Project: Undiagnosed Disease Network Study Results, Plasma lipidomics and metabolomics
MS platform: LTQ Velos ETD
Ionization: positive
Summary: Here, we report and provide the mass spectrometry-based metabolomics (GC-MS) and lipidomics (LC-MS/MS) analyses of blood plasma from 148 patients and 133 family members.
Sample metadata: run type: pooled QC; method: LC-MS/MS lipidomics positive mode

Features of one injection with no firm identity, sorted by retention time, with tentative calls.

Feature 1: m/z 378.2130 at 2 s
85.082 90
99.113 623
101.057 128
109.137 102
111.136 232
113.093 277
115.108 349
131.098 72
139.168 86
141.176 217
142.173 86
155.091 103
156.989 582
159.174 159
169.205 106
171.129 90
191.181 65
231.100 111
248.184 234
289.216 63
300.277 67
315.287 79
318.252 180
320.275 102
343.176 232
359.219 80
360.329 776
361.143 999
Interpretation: Losses from the precursor: H2O + NH3 to 343.176. Small ions: 159.174 C10H23O+. Formula: undetermined. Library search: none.

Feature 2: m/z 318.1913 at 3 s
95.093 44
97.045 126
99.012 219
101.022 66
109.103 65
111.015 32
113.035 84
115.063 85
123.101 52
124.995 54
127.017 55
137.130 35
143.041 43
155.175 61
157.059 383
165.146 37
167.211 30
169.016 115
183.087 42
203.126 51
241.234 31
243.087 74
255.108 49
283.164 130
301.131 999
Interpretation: The ion is C15H28NO6+. A better scan would help confirm this. Much of the strong signal is not assigned to this ion.

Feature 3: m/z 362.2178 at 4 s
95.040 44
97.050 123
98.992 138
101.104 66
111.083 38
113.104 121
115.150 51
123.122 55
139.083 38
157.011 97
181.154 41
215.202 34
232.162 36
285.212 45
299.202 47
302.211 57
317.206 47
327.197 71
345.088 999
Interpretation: The ion is C17H32NO7+. A better scan would help confirm this. Much of the strong signal is not assigned to this ion.

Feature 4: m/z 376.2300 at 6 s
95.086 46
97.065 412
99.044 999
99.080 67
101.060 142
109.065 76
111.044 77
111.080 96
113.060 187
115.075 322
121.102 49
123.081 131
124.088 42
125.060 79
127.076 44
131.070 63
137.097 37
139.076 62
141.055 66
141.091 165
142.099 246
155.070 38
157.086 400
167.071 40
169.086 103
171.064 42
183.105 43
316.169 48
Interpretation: Ranked ion formulas (unconfirmed): C16H35NNaO7+ (score 0.75, explains 97%). If right, neutral C16H35NO7, [M+Na]+. Under C16H35NNaO7+: fragments: 157.086 C8H13O3+, 99.044 C5H7O2+, 97.065 C6H9O+. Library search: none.

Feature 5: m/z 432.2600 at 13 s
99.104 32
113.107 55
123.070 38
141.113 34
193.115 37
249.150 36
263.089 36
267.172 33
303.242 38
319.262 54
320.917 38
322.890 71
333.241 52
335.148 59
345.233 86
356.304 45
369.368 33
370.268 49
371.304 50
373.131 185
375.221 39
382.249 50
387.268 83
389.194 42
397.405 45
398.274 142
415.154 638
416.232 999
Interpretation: Losses from the precursor: H2S to 398.274. Small ions: 113.107 C6H13N2+. Formula: undetermined. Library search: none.

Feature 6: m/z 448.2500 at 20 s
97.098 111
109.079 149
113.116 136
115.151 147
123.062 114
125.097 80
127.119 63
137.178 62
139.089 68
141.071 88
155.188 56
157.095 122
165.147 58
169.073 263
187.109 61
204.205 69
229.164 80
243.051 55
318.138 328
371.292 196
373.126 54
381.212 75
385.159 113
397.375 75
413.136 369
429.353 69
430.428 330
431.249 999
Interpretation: Small ions: 141.071 C11H9+, 125.097 C8H13O+. Formula: undetermined. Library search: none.

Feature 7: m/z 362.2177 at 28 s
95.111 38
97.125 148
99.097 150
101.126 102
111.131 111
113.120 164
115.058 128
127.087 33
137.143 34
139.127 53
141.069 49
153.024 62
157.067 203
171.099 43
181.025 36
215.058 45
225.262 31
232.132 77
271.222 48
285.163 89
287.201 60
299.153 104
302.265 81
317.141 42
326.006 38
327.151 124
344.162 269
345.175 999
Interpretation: The ion is C17H32NO7+. A better scan would help confirm this. Much of the strong signal is not assigned to this ion.

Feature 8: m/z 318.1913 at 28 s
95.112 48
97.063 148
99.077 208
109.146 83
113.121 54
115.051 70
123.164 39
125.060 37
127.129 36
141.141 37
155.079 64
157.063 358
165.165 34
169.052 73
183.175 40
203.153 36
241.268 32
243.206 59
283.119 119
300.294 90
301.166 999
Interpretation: Losses from the precursor: NH3 to 301.166. Likely formula C15H24O6 ([M+NH4]+, ion C15H28NO6+). A better scan would help confirm this.

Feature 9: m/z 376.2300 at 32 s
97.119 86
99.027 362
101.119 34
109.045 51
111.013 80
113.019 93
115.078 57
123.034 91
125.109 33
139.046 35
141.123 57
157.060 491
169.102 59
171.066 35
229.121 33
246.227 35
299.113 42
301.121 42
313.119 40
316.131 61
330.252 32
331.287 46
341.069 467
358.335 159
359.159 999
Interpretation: Small ions: 169.102 C13H13+, 157.060 C6H9N2O3+. Formula: undetermined. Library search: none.

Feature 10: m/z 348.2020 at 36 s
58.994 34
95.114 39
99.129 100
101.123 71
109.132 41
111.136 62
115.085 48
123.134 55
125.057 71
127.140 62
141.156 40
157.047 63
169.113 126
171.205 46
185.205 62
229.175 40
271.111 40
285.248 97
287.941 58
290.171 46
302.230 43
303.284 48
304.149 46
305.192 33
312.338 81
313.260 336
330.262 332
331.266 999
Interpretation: Best ion formula, uncertain: C16H30NO7+. A better scan would help confirm this. Much of the strong signal is not assigned to this ion.

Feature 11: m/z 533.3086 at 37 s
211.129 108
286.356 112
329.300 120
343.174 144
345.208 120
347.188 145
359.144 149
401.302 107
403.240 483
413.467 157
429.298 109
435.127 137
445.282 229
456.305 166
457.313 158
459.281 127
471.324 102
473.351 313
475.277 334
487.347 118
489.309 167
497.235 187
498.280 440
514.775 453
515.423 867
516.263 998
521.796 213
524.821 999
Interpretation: Peaks explained: 445.282 C23H41O8+, 401.302 C24H42NaO3+, 343.174 C15H28NaO7+. Best ion formula, uncertain: C28H46NaO8+. Much of the strong signal is not assigned to this ion.

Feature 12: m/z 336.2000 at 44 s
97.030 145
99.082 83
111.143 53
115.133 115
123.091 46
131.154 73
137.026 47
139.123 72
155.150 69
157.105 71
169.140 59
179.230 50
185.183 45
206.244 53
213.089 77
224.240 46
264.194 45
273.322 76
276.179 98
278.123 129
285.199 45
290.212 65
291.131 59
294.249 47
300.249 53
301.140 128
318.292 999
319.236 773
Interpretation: Small ions: 139.123 C8H15N2+, 131.154 C7H19N2+. Formula: undetermined. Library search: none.

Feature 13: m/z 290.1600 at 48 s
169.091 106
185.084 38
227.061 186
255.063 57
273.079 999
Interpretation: The ion is C13H24NO6+. A better scan would help confirm this. Much of the strong signal is not assigned to this ion.

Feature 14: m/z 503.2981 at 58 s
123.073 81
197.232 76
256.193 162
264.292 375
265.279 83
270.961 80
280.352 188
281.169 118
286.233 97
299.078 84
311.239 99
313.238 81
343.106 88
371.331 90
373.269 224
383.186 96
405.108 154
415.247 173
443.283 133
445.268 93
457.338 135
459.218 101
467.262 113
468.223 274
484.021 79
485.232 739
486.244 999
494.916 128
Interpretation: Best ion formula, uncertain: C27H44NaO7+. A better scan would help confirm this.

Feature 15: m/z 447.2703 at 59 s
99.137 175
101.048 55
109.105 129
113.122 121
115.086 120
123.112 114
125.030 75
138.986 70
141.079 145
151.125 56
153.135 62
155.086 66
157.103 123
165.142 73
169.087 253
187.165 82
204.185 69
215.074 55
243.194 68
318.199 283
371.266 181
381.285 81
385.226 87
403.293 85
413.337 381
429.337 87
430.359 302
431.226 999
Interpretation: Small ions: 155.086 C12H11+, 115.086 C5H11N2O+. Formula: undetermined. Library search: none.

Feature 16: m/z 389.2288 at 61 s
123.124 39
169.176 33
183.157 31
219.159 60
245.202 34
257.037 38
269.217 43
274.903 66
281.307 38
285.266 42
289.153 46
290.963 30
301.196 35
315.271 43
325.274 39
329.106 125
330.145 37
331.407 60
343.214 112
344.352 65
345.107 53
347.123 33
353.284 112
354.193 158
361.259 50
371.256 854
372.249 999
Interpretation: Losses from the precursor: H2O + NH3 to 354.193. Best ion formula, uncertain: C18H33N2O7+. This ion alone may not settle the call. Much of the strong signal is not assigned to this ion.

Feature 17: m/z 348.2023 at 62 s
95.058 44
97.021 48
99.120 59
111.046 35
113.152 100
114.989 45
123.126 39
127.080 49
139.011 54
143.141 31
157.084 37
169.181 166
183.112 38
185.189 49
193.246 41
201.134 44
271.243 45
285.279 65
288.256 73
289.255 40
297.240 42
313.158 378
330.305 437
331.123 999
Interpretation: Best ion formula, uncertain: C16H30NO7+. A better scan would help confirm this. Much of the strong signal is not assigned to this ion.

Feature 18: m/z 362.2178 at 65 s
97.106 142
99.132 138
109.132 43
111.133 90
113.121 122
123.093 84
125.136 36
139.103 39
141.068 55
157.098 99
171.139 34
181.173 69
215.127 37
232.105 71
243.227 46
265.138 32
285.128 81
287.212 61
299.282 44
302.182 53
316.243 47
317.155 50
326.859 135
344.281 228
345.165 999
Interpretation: The ion is C17H32NO7+. A better scan would help confirm this. Much of the strong signal is not assigned to this ion.

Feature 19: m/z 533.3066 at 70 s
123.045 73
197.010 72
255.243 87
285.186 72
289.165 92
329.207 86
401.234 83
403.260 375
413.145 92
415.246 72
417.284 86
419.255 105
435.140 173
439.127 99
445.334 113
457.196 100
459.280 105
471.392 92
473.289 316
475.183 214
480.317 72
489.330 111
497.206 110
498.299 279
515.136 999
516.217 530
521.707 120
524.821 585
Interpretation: Best ion formula, uncertain: C28H46NaO8+. A better scan would help confirm this. Much of the strong signal is not assigned to this ion.
